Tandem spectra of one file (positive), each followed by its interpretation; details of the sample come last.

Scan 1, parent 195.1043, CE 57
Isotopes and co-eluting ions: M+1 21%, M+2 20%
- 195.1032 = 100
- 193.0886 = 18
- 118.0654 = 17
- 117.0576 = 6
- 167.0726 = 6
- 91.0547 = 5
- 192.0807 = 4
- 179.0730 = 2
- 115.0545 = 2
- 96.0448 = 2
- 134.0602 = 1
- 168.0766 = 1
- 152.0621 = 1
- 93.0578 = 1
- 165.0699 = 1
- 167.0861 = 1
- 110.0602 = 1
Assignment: Mass differences fit C2H4 to 167.0726, C6H6 to 117.0576. Formula: undetermined. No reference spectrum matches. Observed at 0.8 min.

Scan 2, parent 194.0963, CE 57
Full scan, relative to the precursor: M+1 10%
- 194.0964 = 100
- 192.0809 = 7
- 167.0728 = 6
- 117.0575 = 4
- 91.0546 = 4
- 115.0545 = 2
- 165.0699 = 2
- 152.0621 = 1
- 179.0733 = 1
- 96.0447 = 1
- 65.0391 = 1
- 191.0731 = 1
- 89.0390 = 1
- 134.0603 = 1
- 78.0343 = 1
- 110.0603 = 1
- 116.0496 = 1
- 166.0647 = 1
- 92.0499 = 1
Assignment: The ion is C14H12N+. Observed at 0.8 min.
Assigned peaks: 194.0964 precursor | 179.0733 C13H9N+• | 167.0728 C12H9N+• | 166.0647 C12H8N+ | 165.0699 C13H9+ | 152.0621 C12H8+• | 117.0575 C8H7N+• | 116.0496 C8H6N+ | 115.0545 C9H7+ | 92.0499 C6H6N+ | 91.0546 C7H7+ | 89.0390 C7H5+ | 78.0343 C5H4N+ | 65.0391 C5H5+

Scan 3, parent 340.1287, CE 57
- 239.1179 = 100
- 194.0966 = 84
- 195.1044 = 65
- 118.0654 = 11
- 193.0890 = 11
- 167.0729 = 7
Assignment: By mass alone: 118.0654 C8H8N+. Tentative formulas, best first: C16H20F2N3OS+, score 0.27; C18H18N3O4+, score 0.10. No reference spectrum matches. The spectrum may be mixed. Observed at 0.8 min.

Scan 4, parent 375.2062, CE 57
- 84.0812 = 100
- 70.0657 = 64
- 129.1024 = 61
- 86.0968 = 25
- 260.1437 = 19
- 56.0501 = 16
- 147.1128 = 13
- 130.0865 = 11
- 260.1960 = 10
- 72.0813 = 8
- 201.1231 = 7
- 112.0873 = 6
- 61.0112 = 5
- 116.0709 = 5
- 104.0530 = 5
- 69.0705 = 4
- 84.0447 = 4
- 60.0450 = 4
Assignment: Ion C16H31N4O4S+, likely [M+H]+ of C16H30N4O4S; structure open. Class: Carboxylic acids and derivatives. This scan alone may not settle the call. The spectrum may be mixed. Observed at 2.9 min.
Assigned peaks: 260.1437 C11H22N3O2S+ | 201.1231 C9H17N2O3+ | 147.1128 C6H15N2O2+ | 130.0865 C6H12NO2+ | 129.1024 C6H13N2O+ | 116.0709 C5H10NO2+ | 112.0873 C5H10N3+ | 104.0530 C4H10NS+ | 86.0968 C5H12N+ | 84.0812 C5H10N+ | 84.0447 C4H6NO+ | 72.0813 C4H10N+ | 70.0657 C4H8N+ | 69.0705 C5H9+ | 61.0112 C2H5S+ | 60.0450 C2H6NO+ | 56.0501 C3H6N+
Chance of each structure for C16H30N4O4S [M+H]+: Met-Lys-Pro, CSCCC(N)C(=O)NC(CCCCN)C(=O)N1CCCC1C(=O)O, p=0.39 | something else, p=0.61

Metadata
Mass spectrometer: Thermo Q Exactive HF hybrid Orbitrap
Sample: medium: Brain Heart Infusion; material: bacterial growth medium; treatment: Disopyramidephosphate; dose: 20 µM; run type: medium control; chromatography: HILIC; ACQUITY UPLC BEH Amide (150 x 2.1mm,1.7um)
Title: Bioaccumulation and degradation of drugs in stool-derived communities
